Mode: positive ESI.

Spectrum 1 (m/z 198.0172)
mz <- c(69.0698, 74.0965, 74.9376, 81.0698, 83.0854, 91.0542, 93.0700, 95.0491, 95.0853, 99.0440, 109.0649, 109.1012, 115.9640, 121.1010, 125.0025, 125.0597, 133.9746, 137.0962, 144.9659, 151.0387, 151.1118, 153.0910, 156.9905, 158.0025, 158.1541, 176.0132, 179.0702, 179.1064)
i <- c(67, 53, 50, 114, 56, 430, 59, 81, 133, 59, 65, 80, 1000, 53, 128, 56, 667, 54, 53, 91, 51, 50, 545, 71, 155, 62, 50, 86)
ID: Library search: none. Formula: undetermined. Elutes at 6.6 min.

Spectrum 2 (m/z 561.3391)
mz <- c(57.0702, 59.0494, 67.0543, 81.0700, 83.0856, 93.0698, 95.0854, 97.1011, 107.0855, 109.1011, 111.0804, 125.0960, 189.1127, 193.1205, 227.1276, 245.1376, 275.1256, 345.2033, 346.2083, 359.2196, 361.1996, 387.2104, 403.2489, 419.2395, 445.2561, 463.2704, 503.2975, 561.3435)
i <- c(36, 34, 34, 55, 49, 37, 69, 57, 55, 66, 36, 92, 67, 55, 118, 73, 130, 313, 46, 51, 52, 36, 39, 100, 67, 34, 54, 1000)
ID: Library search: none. Candidate ion formulas, none certain: C30H50NaO8+ (96% of fragment height). Fragments with one fitting formula: 125.0960 C8H13O+, 111.0804 C7H11O+, 109.1011 C8H13+, 107.0855 C8H11+, 97.1011 C7H13+, 95.0854 C7H11+, 93.0698 C7H9+, 83.0856 C6H11+, 81.0700 C6H9+, 67.0543 C5H7+, 59.0494 C3H7O+, 57.0702 C4H9+. Elutes at 6.6 min.

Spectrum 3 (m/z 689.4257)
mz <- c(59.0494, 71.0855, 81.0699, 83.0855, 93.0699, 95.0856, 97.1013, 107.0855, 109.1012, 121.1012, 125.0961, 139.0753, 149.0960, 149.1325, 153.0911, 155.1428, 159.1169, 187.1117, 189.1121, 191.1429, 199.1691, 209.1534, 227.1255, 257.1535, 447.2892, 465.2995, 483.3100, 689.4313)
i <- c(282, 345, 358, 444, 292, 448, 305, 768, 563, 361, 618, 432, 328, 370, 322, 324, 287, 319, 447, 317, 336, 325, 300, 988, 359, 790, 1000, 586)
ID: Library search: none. Candidate ion formulas, none certain: C39H61O10+ (96% of fragment height). Top candidate: [M+H]+ of C39H60O10. Assuming C39H61O10+: peaks explained: 483.3100 C30H43O5+, 465.2995 C30H41O4+, 257.1535 C17H21O2+, 209.1534 C13H21O2+, 199.1691 C12H23O2+, 191.1429 C13H19O+, 189.1121 C9H17O4+, 187.1117 C13H15O+, 159.1169 C12H15+, 155.1428 C10H19O+, 153.0911 C9H13O2+, 149.1325 C11H17+, 149.0960 C10H13O+, 139.0753 C8H11O2+, 125.0961 C8H13O+, 121.1012 C9H13+, 109.1012 C8H13+, 107.0855 C8H11+, 97.1013 C7H13+, 95.0856 C7H11+, 93.0699 C7H9+, 83.0855 C6H11+, 81.0699 C6H9+, 71.0855 C5H11+, 59.0494 C3H7O+. Elutes at 6.6 min.

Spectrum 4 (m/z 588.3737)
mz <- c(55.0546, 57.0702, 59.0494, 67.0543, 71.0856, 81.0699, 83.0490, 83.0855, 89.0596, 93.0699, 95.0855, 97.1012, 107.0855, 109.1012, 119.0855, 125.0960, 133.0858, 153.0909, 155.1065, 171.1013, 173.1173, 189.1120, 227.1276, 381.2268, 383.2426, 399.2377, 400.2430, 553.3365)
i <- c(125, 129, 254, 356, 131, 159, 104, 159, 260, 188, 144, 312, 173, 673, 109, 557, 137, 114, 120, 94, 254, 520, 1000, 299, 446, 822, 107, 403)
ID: Best ion formula, uncertain: C30H54NO10+. Elutes at 6.6 min.
Annotated peaks: 55.0546: C4H7+; 57.0702: C4H9+; 59.0494: C3H7O+; 67.0543: C5H7+; 71.0856: C5H11+; 81.0699: C6H9+; 83.0490: C5H7O+; 83.0855: C6H11+; 89.0596: C4H9O2+; 93.0699: C7H9+; 95.0855: C7H11+; 97.1012: C7H13+; 107.0855: C8H11+; 109.1012: C8H13+; 119.0855: C9H11+; 125.0960: C8H13O+; 133.0858: C6H13O3+; 153.0909: C9H13O2+; 155.1065: C9H15O2+; 171.1013: C9H15O3+; 173.1173: C9H17O3+; 189.1120: C9H17O4+; 227.1276: C12H19O4+; 381.2268: C21H33O6+; 383.2426: C21H35O6+; 399.2377: C21H35O7+; 553.3365: C30H49O9+ (H2O + NH3 lost)

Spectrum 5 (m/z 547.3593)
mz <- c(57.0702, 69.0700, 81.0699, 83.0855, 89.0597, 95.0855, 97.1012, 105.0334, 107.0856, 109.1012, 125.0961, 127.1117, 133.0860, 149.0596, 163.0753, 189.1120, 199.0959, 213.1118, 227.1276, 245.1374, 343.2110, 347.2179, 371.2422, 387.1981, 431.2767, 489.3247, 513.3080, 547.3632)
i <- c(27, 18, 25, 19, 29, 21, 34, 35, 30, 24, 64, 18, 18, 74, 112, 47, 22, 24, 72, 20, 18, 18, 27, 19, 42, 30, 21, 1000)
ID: Likely formula C30H52O7 ([M+Na]+, ion C30H52NaO7+). Estimated probability 0.73. Elutes at 6.6 min.
Annotated peaks: 57.0702: C4H9+; 69.0700: C5H9+; 81.0699: C6H9+; 83.0855: C6H11+; 95.0855: C7H11+; 97.1012: C7H13+; 105.0334: C7H5O+; 107.0856: C8H11+; 109.1012: C8H13+; 125.0961: C8H13O+; 127.1117: C8H15O+; 149.0596: C9H9O2+; 163.0753: C10H11O2+; 189.1120: C9H17O4+; 199.0959: C10H15O4+; 213.1118: C11H17O4+; 227.1276: C12H19O4+; 245.1374: C12H21O5+; 343.2110: C18H31O6+; 347.2179: C19H32NaO4+; 371.2422: C20H35O6+; 431.2767: C24H40NaO5+; 547.3632: precursor
Candidates for C30H52O7 [M+Na]+, with the chance of each: CC(CO)C1CCC(C)(C2CCC(C)(C3CCC(C4(C)CCC(C5(C)CCC(C(C)(C)O)O5)O4)O3)O2)O1: 6%; CC(C)(O)C=CCC(C)(O)C1CCC(C)(C2CCC(C3(C)CCC(C(C)(O)CC=CC(C)(C)O)O3)O2)O1: 5%; CC(C)(O)C1CCC(C)(C2CCC(C)(C3CCC(C4(C)CCC(C5(C)CCC(C(C)(C)O)O5)O4)O3)O2)O1: 4%; none of these: 85%

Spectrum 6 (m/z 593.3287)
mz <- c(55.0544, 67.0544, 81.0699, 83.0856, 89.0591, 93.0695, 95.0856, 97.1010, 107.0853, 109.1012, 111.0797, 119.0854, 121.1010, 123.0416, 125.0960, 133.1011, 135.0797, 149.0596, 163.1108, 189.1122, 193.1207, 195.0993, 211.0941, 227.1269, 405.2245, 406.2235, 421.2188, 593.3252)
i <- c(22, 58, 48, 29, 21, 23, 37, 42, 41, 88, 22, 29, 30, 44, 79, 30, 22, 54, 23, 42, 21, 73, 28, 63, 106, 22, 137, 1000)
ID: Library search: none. Formula: undetermined. Fragments with one fitting formula: 133.1011 C10H13+, 125.0960 C8H13O+, 121.1010 C9H13+, 119.0854 C9H11+, 109.1012 C8H13+, 107.0853 C8H11+, 97.1010 C7H13+, 95.0856 C7H11+, 93.0695 C7H9+, 89.0591 C4H9O2+, 83.0856 C6H11+, 81.0699 C6H9+, 67.0544 C5H7+, 55.0544 C4H7+. Possible markers: 89.0591 (polyethylene glycol unit). Elutes at 6.6 min.

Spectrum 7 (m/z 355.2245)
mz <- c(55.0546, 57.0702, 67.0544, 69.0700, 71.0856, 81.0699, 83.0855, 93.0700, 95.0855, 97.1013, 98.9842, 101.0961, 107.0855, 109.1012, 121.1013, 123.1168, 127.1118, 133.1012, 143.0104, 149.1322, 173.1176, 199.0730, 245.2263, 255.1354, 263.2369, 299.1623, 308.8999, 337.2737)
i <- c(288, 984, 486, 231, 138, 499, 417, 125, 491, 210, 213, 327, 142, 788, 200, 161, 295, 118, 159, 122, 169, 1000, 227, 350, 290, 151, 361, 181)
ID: Likely formula C16H35O6P ([M+H]+, ion C16H36O6P+). Estimated probability 0.86. Elutes at 6.6 min.
Annotated peaks: 55.0546: C4H7+; 57.0702: C4H9+; 67.0544: C5H7+; 69.0700: C5H9+; 71.0856: C5H11+; 81.0699: C6H9+; 83.0855: C6H11+; 93.0700: C7H9+; 95.0855: C7H11+; 97.1013: C7H13+; 98.9842: H4O4P+; 101.0961: C6H13O+; 107.0855: C8H11+; 109.1012: C8H13+; 121.1013: C9H13+; 123.1168: C9H15+; 127.1118: C8H15O+; 133.1012: C10H13+; 143.0104: C2H8O5P+; 149.1322: C11H17+; 173.1176: C9H17O3+; 199.0730: C6H16O5P+; 255.1354: C10H24O5P+; 299.1623: C12H28O6P+ (C4H8 lost)
Candidates for C16H35O6P [M+H]+, with the chance of each: CCCCOCCOP(=O)(OCCCC)OCCOCCCC (in silico): 21%; none of these: 79%

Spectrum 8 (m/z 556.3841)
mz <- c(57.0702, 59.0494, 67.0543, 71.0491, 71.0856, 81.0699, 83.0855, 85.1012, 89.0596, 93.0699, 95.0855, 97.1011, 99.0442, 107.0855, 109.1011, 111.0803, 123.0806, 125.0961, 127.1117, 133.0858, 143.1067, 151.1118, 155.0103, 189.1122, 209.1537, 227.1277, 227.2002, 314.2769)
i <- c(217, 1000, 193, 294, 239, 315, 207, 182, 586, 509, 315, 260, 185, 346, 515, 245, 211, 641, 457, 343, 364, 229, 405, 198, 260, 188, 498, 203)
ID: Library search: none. Candidate ion formulas, none certain: C30H54NO8+ (95% of fragment height). Assuming C30H54NO8+: peaks explained: 227.2002 C14H27O2+, 227.1277 C12H19O4+, 209.1537 C13H21O2+, 189.1122 C9H17O4+, 151.1118 C10H15O+, 143.1067 C8H15O2+, 127.1117 C8H15O+, 125.0961 C8H13O+, 123.0806 C8H11O+, 111.0803 C7H11O+, 109.1011 C8H13+, 107.0855 C8H11+, 99.0442 C5H7O2+, 97.1011 C7H13+, 95.0855 C7H11+, 93.0699 C7H9+, 85.1012 C6H13+, 83.0855 C6H11+, 81.0699 C6H9+, 71.0856 C5H11+, 71.0491 C4H7O+, 67.0543 C5H7+, 59.0494 C3H7O+, 57.0702 C4H9+. Elutes at 6.6 min.

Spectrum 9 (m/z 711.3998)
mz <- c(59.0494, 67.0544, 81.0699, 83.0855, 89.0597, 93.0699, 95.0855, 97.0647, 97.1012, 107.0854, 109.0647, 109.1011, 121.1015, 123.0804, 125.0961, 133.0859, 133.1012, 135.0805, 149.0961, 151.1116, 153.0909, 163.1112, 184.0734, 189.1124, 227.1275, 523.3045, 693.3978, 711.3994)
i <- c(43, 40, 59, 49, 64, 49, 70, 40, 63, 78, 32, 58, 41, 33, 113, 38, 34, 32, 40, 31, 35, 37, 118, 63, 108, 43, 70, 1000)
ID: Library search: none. Formula: undetermined. Fragments with one fitting formula: 151.1116 C10H15O+, 149.0961 C10H13O+, 135.0805 C9H11O+, 133.1012 C10H13+, 133.0859 C6H13O3+, 125.0961 C8H13O+, 123.0804 C8H11O+, 121.1015 C9H13+, 109.1011 C8H13+, 109.0647 C7H9O+, 107.0854 C8H11+, 97.1012 C7H13+, 97.0647 C6H9O+, 95.0855 C7H11+, 93.0699 C7H9+, 89.0597 C4H9O2+, 83.0855 C6H11+, 81.0699 C6H9+, 67.0544 C5H7+, 59.0494 C3H7O+. Possible markers: 133.0859 (polyethylene glycol unit), 89.0597 (polyethylene glycol unit). Elutes at 6.6 min.

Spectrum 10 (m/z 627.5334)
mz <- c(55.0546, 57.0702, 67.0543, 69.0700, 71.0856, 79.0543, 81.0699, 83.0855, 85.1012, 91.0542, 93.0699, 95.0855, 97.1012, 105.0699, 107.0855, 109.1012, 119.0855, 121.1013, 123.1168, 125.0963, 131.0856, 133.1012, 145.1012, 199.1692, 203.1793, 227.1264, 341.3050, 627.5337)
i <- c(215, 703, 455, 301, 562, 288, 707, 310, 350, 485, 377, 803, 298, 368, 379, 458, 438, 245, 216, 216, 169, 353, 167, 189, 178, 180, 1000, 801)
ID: Best ion formula, uncertain: C41H71O4+. Estimated probability 0.51. Elutes at 6.6 min.
Annotated peaks: 55.0546: C4H7+; 57.0702: C4H9+; 67.0543: C5H7+; 69.0700: C5H9+; 71.0856: C5H11+; 79.0543: C6H7+; 81.0699: C6H9+; 83.0855: C6H11+; 85.1012: C6H13+; 91.0542: C7H7+; 93.0699: C7H9+; 95.0855: C7H11+; 97.1012: C7H13+; 105.0699: C8H9+; 107.0855: C8H11+; 109.1012: C8H13+; 119.0855: C9H11+; 121.1013: C9H13+; 123.1168: C9H15+; 125.0963: C8H13O+; 131.0856: C10H11+; 133.1012: C10H13+; 145.1012: C11H13+; 199.1692: C12H23O2+; 203.1793: C15H23+; 341.3050: C21H41O3+; 627.5337: precursor

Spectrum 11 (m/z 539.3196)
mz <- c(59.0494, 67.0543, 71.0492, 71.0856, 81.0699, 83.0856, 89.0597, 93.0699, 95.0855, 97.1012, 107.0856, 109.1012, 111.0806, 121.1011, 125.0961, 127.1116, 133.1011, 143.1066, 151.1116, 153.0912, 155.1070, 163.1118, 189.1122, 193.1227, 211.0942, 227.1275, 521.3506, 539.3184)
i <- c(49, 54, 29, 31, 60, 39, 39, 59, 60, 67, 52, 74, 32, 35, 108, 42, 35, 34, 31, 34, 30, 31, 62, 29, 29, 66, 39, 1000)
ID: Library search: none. Candidate ion formulas, none certain: C29H47O9+ (96% of fragment height). Fragments with one fitting formula: 163.1118 C11H15O+, 155.1070 C9H15O2+, 153.0912 C9H13O2+, 151.1116 C10H15O+, 143.1066 C8H15O2+, 133.1011 C10H13+, 127.1116 C8H15O+, 125.0961 C8H13O+, 121.1011 C9H13+, 111.0806 C7H11O+, 109.1012 C8H13+, 107.0856 C8H11+, 97.1012 C7H13+, 95.0855 C7H11+, 93.0699 C7H9+, 89.0597 C4H9O2+, 83.0856 C6H11+, 81.0699 C6H9+, 71.0856 C5H11+, 71.0492 C4H7O+, 67.0543 C5H7+, 59.0494 C3H7O+. Possible markers: 89.0597 (polyethylene glycol unit). Elutes at 6.6 min.

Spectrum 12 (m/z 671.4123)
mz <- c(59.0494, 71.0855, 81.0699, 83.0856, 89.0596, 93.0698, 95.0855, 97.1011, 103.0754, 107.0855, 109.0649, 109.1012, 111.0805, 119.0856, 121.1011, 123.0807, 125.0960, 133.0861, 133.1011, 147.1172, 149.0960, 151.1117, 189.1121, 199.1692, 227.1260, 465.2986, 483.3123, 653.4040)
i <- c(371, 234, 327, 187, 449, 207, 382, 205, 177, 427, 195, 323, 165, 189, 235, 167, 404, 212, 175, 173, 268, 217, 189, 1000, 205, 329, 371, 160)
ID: Best ion formula, uncertain: C35H55N6O7+. This spectrum alone may not be enough to confirm it. Estimated probability 0.58. Elutes at 6.6 min.
Annotated peaks: 59.0494: C3H7O+; 71.0855: C5H11+; 81.0699: C6H9+; 83.0856: C6H11+; 93.0698: C7H9+; 95.0855: C7H11+; 97.1011: C7H13+; 103.0754: C5H11O2+; 107.0855: C8H11+; 109.0649: C7H9O+; 109.1012: C8H13+; 111.0805: C7H11O+; 119.0856: C9H11+; 121.1011: C9H13+; 123.0807: C8H11O+; 125.0960: C8H13O+; 133.1011: C10H13+; 147.1172: C11H15+; 149.0960: C10H13O+; 151.1117: C10H15O+; 189.1121: C9H17O4+; 199.1692: C12H23O2+; 653.4040: C35H53N6O6+ (H2O lost)
Candidates for C35H54N6O7 [M+H]+, with the chance of each: CC(C)CC(NC(=O)C(Cc1ccccc1)NC(=O)C1CCCN1C(=O)C1CCCN1C(=O)C(NC(=O)C(N)C(C)C)C(C)C)C(=O)O: 13%; none of these: 87%

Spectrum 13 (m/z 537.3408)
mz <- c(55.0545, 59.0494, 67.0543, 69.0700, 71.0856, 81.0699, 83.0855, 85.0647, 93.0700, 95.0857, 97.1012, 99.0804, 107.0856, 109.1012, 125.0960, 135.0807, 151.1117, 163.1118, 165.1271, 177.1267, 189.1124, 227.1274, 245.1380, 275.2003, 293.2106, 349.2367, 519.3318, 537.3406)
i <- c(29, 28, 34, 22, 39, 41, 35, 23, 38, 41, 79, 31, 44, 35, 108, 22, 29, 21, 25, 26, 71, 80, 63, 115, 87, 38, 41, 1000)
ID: [M+Na]+ of C28H50O8; best candidate, uncertain: CC(C)(C)CC(C)(C)c1ccc(OCCOCCOCCOCCOCCOCCOCCO)cc1. Another ion of the same compound would help confirm this. Estimated probability 0.59. Elutes at 6.7 min.
Annotated peaks: 55.0545: C4H7+; 59.0494: C3H7O+; 67.0543: C5H7+; 69.0700: C5H9+; 71.0856: C5H11+; 81.0699: C6H9+; 83.0855: C6H11+; 85.0647: C5H9O+; 93.0700: C7H9+; 95.0857: C7H11+; 97.1012: C7H13+; 99.0804: C6H11O+; 107.0856: C8H11+; 109.1012: C8H13+; 125.0960: C8H13O+; 135.0807: C9H11O+; 151.1117: C10H15O+; 163.1118: C11H15O+; 165.1271: C11H17O+; 177.1267: C12H17O+; 189.1124: C9H17O4+; 227.1274: C12H19O4+; 245.1380: C12H21O5+; 275.2003: C18H27O2+; 293.2106: C18H29O3+; 349.2367: C21H33O4+; 537.3406: precursor

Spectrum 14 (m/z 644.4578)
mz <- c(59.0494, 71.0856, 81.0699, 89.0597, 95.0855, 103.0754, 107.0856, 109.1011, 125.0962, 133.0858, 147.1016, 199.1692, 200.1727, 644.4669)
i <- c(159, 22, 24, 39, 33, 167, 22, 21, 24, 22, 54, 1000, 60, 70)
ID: Best ion formula, uncertain: C31H66NO12+. Estimated probability 0.83. Elutes at 6.7 min.
Annotated peaks: 59.0494: C3H7O+; 103.0754: C5H11O2+; 147.1016: C7H15O3+; 199.1692: C12H23O2+

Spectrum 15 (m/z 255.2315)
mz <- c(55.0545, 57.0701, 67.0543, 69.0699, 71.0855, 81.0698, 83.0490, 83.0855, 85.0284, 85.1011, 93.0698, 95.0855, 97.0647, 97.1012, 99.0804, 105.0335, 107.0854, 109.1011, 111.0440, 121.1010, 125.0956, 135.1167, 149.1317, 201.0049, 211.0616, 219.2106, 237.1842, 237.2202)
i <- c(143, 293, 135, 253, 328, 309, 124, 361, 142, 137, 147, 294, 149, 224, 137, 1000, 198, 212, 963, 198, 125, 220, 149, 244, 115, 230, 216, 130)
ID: The ion is C16H31O2+. Class: Fatty Acyls. Estimated probability 1.00. Elutes at 6.7 min.
Annotated peaks: 55.0545: C4H7+; 57.0701: C4H9+; 67.0543: C5H7+; 69.0699: C5H9+; 71.0855: C5H11+; 81.0698: C6H9+; 83.0490: C5H7O+; 83.0855: C6H11+; 85.0284: C4H5O2+; 85.1011: C6H13+; 93.0698: C7H9+; 95.0855: C7H11+; 97.0647: C6H9O+; 97.1012: C7H13+; 99.0804: C6H11O+; 107.0854: C8H11+; 109.1011: C8H13+; 121.1010: C9H13+; 125.0956: C8H13O+; 135.1167: C10H15+; 219.2106: C16H27+ (2 H2O lost); 237.2202: C16H29O+ (H2O lost)

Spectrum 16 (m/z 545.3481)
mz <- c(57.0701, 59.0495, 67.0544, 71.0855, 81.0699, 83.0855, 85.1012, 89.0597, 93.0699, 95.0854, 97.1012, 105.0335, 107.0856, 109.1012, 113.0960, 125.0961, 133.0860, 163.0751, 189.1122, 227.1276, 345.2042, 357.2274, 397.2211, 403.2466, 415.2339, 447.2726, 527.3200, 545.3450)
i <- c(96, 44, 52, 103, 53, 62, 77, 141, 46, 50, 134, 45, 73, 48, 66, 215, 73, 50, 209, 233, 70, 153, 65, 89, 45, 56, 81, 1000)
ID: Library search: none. Candidate ion formulas, none certain: C32H49O7+ (91% of fragment height). Assuming C32H49O7+: assigned ions: 447.2726 C26H39O6+, 403.2466 C24H35O5+, 397.2211 C21H33O7+, 357.2274 C19H33O6+, 227.1276 C12H19O4+, 189.1122 C9H17O4+, 163.0751 C10H11O2+, 125.0961 C8H13O+, 113.0960 C7H13O+, 109.1012 C8H13+, 107.0856 C8H11+, 105.0335 C7H5O+, 97.1012 C7H13+, 95.0854 C7H11+, 93.0699 C7H9+, 85.1012 C6H13+, 83.0855 C6H11+, 81.0699 C6H9+, 71.0855 C5H11+, 67.0544 C5H7+, 59.0495 C3H7O+, 57.0701 C4H9+. Elutes at 6.7 min.

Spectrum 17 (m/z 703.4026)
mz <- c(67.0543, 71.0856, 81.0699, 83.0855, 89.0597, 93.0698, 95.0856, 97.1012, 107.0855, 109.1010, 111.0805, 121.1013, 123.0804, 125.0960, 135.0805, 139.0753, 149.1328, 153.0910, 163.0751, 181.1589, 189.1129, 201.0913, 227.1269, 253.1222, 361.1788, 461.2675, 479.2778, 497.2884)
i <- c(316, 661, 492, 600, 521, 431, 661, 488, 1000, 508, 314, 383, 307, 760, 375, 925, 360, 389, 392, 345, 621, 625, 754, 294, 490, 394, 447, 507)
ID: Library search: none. Formula: undetermined. Fragments with one fitting formula: 149.1328 C11H17+, 135.0805 C9H11O+, 125.0960 C8H13O+, 123.0804 C8H11O+, 121.1013 C9H13+, 111.0805 C7H11O+, 109.1010 C8H13+, 107.0855 C8H11+, 97.1012 C7H13+, 95.0856 C7H11+, 93.0698 C7H9+, 89.0597 C4H9O2+, 83.0855 C6H11+, 81.0699 C6H9+, 71.0856 C5H11+, 67.0543 C5H7+. Possible markers: 89.0597 (polyethylene glycol unit). Elutes at 6.7 min.

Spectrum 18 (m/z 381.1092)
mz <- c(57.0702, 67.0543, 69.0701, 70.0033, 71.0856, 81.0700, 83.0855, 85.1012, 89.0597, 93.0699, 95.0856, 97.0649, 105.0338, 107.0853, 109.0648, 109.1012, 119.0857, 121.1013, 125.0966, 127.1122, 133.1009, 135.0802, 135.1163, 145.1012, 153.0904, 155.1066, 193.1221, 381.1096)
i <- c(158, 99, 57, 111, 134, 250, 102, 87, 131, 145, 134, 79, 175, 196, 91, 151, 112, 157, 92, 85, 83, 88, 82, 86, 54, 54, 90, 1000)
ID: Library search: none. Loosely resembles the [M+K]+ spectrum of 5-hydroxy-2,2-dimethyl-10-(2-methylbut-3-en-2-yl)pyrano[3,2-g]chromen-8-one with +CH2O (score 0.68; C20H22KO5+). Formula: undetermined. Fragments with one fitting formula: 155.1066 C9H15O2+, 145.1012 C11H13+, 135.1163 C10H15+, 135.0802 C9H11O+, 133.1009 C10H13+, 127.1122 C8H15O+, 125.0966 C8H13O+, 121.1013 C9H13+, 119.0857 C9H11+, 109.1012 C8H13+, 109.0648 C7H9O+, 107.0853 C8H11+, 97.0649 C6H9O+, 95.0856 C7H11+, 93.0699 C7H9+, 89.0597 C4H9O2+, 85.1012 C6H13+, 83.0855 C6H11+, 81.0700 C6H9+, 71.0856 C5H11+, 69.0701 C5H9+, 67.0543 C5H7+, 57.0702 C4H9+. Possible markers: 89.0597 (polyethylene glycol unit). Elutes at 6.7 min.

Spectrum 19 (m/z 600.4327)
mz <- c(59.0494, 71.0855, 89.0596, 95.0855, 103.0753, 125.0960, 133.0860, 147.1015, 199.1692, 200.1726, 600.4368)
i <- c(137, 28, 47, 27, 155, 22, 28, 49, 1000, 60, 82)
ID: Likely formula C29H58O11 ([M+NH4]+, ion C29H62NO11+). A better scan would help confirm this. Estimated probability 0.76. Elutes at 6.7 min.
Annotated peaks: 59.0494: C3H7O+; 89.0596: C4H9O2+; 103.0753: C5H11O2+; 147.1015: C7H15O3+; 199.1692: C12H23O2+; 600.4368: precursor

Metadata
Source given for the study: built environment
Acquired on: Q Exactive
Method: C18 positive ESI Q Exactive Plus
Setting: office building
Material: linoleum surface swab
Extract: 50% ethanol
Surface location: elevatorFloor
Dataset: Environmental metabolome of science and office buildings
